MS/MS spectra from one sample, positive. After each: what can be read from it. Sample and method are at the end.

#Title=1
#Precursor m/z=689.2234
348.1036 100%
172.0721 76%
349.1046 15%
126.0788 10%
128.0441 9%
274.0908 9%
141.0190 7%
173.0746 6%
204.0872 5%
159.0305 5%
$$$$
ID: Best ion formula, uncertain: C25H41N2O20+. This scan alone may not settle the call. Retention time: 45 s.
Peak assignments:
- 348.1036 C24H14NO2+
- 274.0908 C11H16NO7+
- 204.0872 C8H14NO5+
- 141.0190 C6H5O4+

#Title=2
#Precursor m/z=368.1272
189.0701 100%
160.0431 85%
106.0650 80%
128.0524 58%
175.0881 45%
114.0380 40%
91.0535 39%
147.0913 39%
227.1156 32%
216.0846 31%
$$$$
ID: Tentatively CC1(C)SC(C(NC(=O)C(N)c2ccccc2)C(=O)O)NC1C(=O)O or a related isomer (C16H21N3O5S, [M+H]+). Class: Carboxylic acids and derivatives. Retention time: 47 s.
Peak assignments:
- 227.1156 C11H17NO4+•
- 216.0846 C13H14NS+
- 160.0431 C6H10NO2S+
- 147.0913 C9H11N2+
- 128.0524 C6H10NS+
- 114.0380 C5H8NS+
- 106.0650 C7H8N+
- 91.0535 C7H7+
Structure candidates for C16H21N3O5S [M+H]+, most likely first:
- CC1(C)SC(C(NC(=O)C(N)c2ccccc2)C(=O)O)NC1C(=O)O 0.51
- not listed 0.49

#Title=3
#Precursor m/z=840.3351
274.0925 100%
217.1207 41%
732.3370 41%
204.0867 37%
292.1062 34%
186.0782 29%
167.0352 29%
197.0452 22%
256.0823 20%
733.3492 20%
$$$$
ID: Formula: undetermined. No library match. Retention time: 49 s.

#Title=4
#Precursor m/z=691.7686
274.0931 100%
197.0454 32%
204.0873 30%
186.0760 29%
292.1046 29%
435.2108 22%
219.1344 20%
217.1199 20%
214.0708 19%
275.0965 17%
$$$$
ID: Formula: undetermined. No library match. Retention time: 51 s.

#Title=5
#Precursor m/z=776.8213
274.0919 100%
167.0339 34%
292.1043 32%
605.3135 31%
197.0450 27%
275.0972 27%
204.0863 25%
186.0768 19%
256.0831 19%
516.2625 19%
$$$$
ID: Formula: undetermined. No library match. Retention time: 52 s.

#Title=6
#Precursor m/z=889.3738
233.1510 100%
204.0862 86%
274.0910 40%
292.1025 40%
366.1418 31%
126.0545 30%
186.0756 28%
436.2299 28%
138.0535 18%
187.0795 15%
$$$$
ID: Best ion formula, uncertain: C35H61N4O22+. Retention time: 62 s.
Peak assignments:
- 436.2299 C18H34N3O9+
- 292.1025 C11H18NO8+
- 204.0862 C8H14NO5+
- 186.0756 C8H12NO4+
- 138.0535 C5H6N4O+•
- 126.0545 C6H8NO2+

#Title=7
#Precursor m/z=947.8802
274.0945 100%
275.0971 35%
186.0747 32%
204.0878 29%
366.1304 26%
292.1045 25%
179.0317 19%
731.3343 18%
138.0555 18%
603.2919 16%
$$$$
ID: Fragments with one fitting formula: 138.0555 C7H8NO2+. Formula: undetermined. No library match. Retention time: 64 s.

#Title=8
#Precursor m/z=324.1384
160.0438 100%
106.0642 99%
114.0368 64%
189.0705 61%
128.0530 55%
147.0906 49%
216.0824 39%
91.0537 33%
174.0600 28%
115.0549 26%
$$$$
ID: Best ion formula, uncertain: C15H22N3O3S+. This scan alone may not settle the call. Retention time: 75 s.
Peak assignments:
- 128.0530 C6H10NS+
- 115.0549 C9H7+
- 114.0368 C5H8NS+
- 106.0642 C7H8N+
- 91.0537 C7H7+
Structure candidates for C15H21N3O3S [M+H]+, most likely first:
- CC1(C)SC(CNC(=O)C(N)c2ccccc2)NC1C(=O)O 0.28
- CC1(C)SC(C(N)C(=O)NCc2ccccc2)NC1C(=O)O 0.07
- not listed 0.65

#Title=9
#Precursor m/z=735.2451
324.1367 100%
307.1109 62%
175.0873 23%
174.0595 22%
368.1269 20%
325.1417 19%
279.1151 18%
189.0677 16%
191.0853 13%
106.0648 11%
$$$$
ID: Best ion formula, uncertain: C32H43N6O10S2+. Class: Carboxylic acids and derivatives. Retention time: 75 s.
Peak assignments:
- 175.0873 C10H11N2O+
- 106.0648 C7H8N+
Structure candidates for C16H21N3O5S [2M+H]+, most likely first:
- CC1(C)SC(C(NC(=O)C(N)c2ccccc2)C(=O)O)NC1C(=O)O 0.30
- not listed 0.70

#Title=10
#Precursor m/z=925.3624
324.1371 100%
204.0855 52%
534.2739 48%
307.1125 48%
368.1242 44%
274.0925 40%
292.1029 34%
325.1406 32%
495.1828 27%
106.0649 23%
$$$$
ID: Fragments with one fitting formula: 106.0649 C7H8N+. Formula: undetermined. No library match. Retention time: 94 s.

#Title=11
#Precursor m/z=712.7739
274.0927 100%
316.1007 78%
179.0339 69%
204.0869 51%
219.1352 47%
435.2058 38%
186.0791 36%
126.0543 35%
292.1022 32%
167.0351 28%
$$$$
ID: Formula: undetermined. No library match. Retention time: 98 s.

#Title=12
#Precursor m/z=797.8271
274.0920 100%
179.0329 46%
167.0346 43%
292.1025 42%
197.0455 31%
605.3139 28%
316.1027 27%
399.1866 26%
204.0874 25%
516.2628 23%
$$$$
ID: Formula: undetermined. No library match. Retention time: 99 s.

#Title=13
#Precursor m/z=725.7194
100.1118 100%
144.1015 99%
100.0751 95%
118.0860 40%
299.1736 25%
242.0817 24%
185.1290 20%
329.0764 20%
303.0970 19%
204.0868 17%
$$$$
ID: Fragments with one fitting formula: 118.0860 C5H12NO2+, 100.1118 C6H14N+. Formula: undetermined. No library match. Retention time: 100 s.

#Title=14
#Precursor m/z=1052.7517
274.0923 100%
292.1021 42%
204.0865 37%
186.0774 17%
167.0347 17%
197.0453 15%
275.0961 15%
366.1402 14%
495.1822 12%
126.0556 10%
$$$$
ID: Fragments with one fitting formula: 126.0556 C6H8NO2+. Formula: undetermined. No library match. Retention time: 101 s.

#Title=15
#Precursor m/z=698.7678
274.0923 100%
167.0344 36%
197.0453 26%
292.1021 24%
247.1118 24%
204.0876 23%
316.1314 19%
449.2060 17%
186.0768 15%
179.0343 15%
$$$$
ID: Formula: undetermined. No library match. Retention time: 102 s.

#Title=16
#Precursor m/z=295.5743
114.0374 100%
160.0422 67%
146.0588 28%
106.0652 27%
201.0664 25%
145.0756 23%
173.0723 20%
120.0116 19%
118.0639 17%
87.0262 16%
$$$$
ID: Formula: undetermined. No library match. Retention time: 102 s.

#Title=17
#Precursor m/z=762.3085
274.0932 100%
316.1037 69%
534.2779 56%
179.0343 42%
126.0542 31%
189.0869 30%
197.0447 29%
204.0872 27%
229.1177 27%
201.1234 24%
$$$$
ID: Formula: undetermined. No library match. Retention time: 103 s.

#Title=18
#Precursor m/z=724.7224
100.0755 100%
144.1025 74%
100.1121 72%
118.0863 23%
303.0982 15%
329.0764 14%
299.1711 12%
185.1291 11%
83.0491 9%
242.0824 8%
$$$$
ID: Fragments with one fitting formula: 144.1025 C7H14NO2+, 118.0863 C5H12NO2+, 100.1121 C6H14N+. Formula: undetermined. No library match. Retention time: 103 s.

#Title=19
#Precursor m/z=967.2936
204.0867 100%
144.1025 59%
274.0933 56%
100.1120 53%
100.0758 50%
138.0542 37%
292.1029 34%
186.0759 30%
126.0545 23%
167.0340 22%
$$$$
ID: Best ion formula, uncertain: C32H59N2O29S+. Class: Organooxygen compounds. Retention time: 104 s.
Peak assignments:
- 292.1029 C11H18NO8+
- 274.0933 C11H16NO7+
- 204.0867 C8H14NO5+
- 186.0759 C8H12NO4+
- 167.0340 C8H7O4+
- 144.1025 C7H14NO2+
- 138.0542 C7H8NO2+
- 126.0545 C6H8NO2+
- 100.1120 C6H14N+
- 100.0758 C5H10NO+

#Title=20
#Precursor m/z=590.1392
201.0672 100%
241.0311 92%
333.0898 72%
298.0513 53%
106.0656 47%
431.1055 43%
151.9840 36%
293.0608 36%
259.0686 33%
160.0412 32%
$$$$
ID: Ion C22H32N5O8S3+, likely [M+H]+ of C22H31N5O8S3; structure open. Retention time: 104 s.
Peak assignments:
- 431.1055 C16H23N4O6S2+
- 201.0672 C6H11N5OS+•
- 151.9840 C3H6NO2S2+
- 106.0656 C7H8N+
Structure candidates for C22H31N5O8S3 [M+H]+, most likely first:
- CC1(C)SC(C(NC(=O)C(N)c2ccccc2)C(=O)NC(CSSCC(N)C(=O)O)C(=O)O)NC1C(=O)O (in silico) 0.21
- not listed 0.79

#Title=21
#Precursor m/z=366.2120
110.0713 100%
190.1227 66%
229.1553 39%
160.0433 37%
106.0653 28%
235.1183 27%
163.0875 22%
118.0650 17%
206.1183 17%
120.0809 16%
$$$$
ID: Ion C17H28N5O4+, likely [M+H]+ of C17H27N5O4; structure open. This scan alone may not settle the call. Retention time: 105 s.
Peak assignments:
- 235.1183 C11H15N4O2+
- 229.1553 C11H21N2O3+
- 206.1183 C12H16NO2+
- 190.1227 C12H16NO+
- 163.0875 C9H11N2O+
- 120.0809 C8H10N+
- 118.0650 C8H8N+
- 110.0713 C5H8N3+
- 106.0653 C7H8N+
Structure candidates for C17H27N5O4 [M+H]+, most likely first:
- CC(C)CC(NC(=O)C1CCCN1C(=O)C(N)Cc1cnc[nH]1)C(=O)O 0.09
- CCC(C)C(NC(=O)C1CCCN1C(=O)C(N)Cc1cnc[nH]1)C(=O)O 0.03
- not listed 0.88

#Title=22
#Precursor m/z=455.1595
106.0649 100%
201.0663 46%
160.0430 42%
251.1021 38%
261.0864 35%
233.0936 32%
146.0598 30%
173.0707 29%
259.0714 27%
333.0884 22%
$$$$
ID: Ion C19H27N4O7S+, likely [M+H]+ of C19H26N4O7S; structure open. Retention time: 105 s.
Peak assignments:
- 333.0884 C13H19NO7S+•
- 251.1021 C12H15N2O4+
- 233.0936 C15H11N3+•
- 173.0707 C10H9N2O+
- 160.0430 C6H10NO2S+
- 146.0598 C9H8NO+
- 106.0649 C7H8N+
Structure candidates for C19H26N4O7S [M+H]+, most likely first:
- CC1(C)SC(C(NC(=O)C(N)c2ccccc2)C(=O)NC(CO)C(=O)O)NC1C(=O)O (in silico) 0.15
- not listed 0.85

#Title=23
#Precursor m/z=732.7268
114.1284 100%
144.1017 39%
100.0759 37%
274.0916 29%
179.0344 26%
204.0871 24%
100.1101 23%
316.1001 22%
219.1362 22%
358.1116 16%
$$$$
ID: Fragments with one fitting formula: 114.1284 C7H16N+, 100.0759 C5H10NO+. Formula: undetermined. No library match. Retention time: 106 s.

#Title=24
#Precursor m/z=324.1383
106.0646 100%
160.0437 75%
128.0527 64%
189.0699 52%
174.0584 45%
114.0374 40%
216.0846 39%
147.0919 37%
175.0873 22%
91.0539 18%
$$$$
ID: [M+H]+ of C15H21N3O3S, probably CC1(C)SC(CNC(=O)C(N)c2ccccc2)NC1C(=O)O. Retention time: 106 s.
Peak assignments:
- 216.0846 C13H14NS+
- 189.0699 C7H13N2O2S+ (*NCC1NC(C(=O)O)C(C)(C)S1)
- 175.0873 C10H11N2O+
- 174.0584 C7H12NO2S+ (*CC1NC(C(=O)O)C(C)(C)S1)
- 160.0437 C6H10NO2S+ (*C1NC(C(=O)O)C(C)(C)S1)
- 147.0919 C9H11N2+
- 128.0527 C6H10NS+
- 114.0374 C5H8NS+
- 106.0646 C7H8N+ (*C(N)c1ccccc1)
- 91.0539 C7H7+ benzyl/tropylium
Structure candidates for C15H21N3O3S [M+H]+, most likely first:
- CC1(C)SC(CNC(=O)C(N)c2ccccc2)NC1C(=O)O 0.77
- not listed 0.23

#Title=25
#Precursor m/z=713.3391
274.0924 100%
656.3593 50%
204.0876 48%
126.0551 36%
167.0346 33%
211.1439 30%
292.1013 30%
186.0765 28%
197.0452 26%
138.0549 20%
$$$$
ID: Fragments with one fitting formula: 126.0551 C6H8NO2+. Formula: undetermined. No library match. Retention time: 107 s.

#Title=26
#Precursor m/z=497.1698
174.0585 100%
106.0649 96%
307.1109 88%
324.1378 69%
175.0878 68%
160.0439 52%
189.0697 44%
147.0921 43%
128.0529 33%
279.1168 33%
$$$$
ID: Reads as calcium adduct ion (CaC17H35N3O9S+). Retention time: 107 s.

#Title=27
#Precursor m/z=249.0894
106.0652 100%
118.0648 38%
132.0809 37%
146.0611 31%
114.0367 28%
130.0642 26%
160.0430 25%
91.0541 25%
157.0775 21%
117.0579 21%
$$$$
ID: Fragments with one fitting formula: 132.0809 C9H10N+, 118.0648 C8H8N+, 106.0652 C7H8N+, 91.0541 C7H7+. Commonly read as 91.0541 (benzyl or tropylium), though other structures fit. Candidate ion formulas, none certain: C12H14ClN4+ (67% of fragment height). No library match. Retention time: 107 s.

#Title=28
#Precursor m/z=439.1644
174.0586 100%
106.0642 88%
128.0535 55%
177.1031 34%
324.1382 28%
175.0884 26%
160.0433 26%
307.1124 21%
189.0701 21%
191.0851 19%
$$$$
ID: Ion C19H27N4O6S+, likely [M+H]+ of C19H26N4O6S; structure open. Class: Carboxylic acids and derivatives. This scan alone may not settle the call. Retention time: 110 s.
Peak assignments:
- 324.1382 C15H22N3O3S+
- 307.1124 C15H19N2O3S+
- 177.1031 C10H13N2O+
- 174.0586 C7H12NO2S+
- 160.0433 C6H10NO2S+
- 128.0535 C6H10NS+
- 106.0642 C7H8N+

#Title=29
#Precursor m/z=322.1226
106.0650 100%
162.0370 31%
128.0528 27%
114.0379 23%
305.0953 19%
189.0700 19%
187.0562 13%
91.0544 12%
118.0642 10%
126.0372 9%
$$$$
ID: Ion C15H20N3O3S+, likely [M+H]+ of C15H19N3O3S; structure open. Retention time: 110 s.
Peak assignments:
- 305.0953 C15H17N2O3S+ (loss of NH3)
- 189.0700 C7H13N2O2S+
- 162.0370 C9H8NS+
- 128.0528 C6H10NS+
- 126.0372 C6H8NS+
- 118.0642 C8H8N+
- 114.0379 C5H8NS+
- 106.0650 C7H8N+
- 91.0544 C7H7+

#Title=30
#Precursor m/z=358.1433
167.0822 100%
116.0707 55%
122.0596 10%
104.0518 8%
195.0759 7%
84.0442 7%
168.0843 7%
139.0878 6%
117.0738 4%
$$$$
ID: Ion C15H24N3O5S+, likely [M+H]+ of C15H23N3O5S; structure open. Retention time: 112 s.
Peak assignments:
- 195.0759 C9H11N2O3+
- 167.0822 C8H11N2O2+
- 122.0596 C7H8NO+
- 116.0707 C5H10NO2+
- 84.0442 C4H6NO+
Structure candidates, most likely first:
- CSCCC(NC(=O)C1CCC(=O)N1)C(=O)N1CCCC1C(=O)O as [M+H]+ (in silico) 0.20
- Glu-Met-Pro, CSCCC(NC(=O)C(N)CCC(=O)O)C(=O)N1CCCC1C(=O)O as [M+H-H2O]+ 0.04
- not listed 0.76

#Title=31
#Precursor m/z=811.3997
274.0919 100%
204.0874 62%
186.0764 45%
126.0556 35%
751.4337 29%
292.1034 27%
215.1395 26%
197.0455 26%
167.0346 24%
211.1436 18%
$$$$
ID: Fragments with one fitting formula: 126.0556 C6H8NO2+. Formula: undetermined. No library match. Retention time: 113 s.

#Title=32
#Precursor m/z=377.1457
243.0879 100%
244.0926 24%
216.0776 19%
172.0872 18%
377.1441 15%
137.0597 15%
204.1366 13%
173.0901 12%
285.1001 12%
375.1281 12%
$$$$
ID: [M+H]+ of C17H20N4O6, probably Riboflavin, Cc1cc2nc3c(=O)[nH]c(=O)nc-3n(CC(O)C(O)C(O)CO)c2cc1C. Retention time: 113 s.
Peak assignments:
- 377.1441 C17H21N4O6+ precursor
- 285.1001 C16H15NO4+•
- 243.0879 C12H11N4O2+ (*n1c2nc(=O)[nH]c(=O)c-2nc2cc(C)c(C)cc21)
- 216.0776 C11H10N3O2+
- 172.0872 C10H10N3+
- 137.0597 C8H9O2+
Structure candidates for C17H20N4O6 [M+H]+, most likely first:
- Riboflavin, Cc1cc2nc3c(=O)[nH]c(=O)nc-3n(CC(O)C(O)C(O)CO)c2cc1C 0.73
- Cc1cc2nc3[nH]c(=O)n(CC(O)C(O)C(O)CO)c(=O)c3nc2cc1C 0.05
- Cc1cc2nc3c(=O)[nH]c(=O)[nH]c3nc2cc1CCC(O)C(O)C(O)CO 0.04
- not listed 0.18

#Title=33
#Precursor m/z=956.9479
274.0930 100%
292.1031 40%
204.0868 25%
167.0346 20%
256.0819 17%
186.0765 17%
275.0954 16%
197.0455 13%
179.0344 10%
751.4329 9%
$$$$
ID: Formula: undetermined. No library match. Retention time: 114 s.

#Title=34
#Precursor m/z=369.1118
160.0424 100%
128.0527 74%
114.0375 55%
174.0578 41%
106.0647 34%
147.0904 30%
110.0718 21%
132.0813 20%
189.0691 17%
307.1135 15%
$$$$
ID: Tentatively CC1(C)SC(C(NC(=O)C(O)c2ccccc2)C(=O)O)NC1C(=O)O (C16H20N2O6S, [M+H]+). Retention time: 114 s.
Peak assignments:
- 174.0578 C7H12NO2S+
- 160.0424 C6H10NO2S+
- 132.0813 C9H10N+
- 128.0527 C6H10NS+
- 114.0375 C5H8NS+
- 106.0647 C7H8N+
Structure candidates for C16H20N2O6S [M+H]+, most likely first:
- CC1(C)SC(C(NC(=O)C(O)c2ccccc2)C(=O)O)NC1C(=O)O 0.61
- Penicilloic V Acid, CC1(C)SC(C(NC(=O)COc2ccccc2)C(=O)O)NC1C(=O)O 0.03
- not listed 0.36

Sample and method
Sample origin: Mus musculus
Acquired on: impact
Material: feces
Genotype: ApoE knockout
Title: ApoE-Knockout Mice Hypoxia Antibiotics
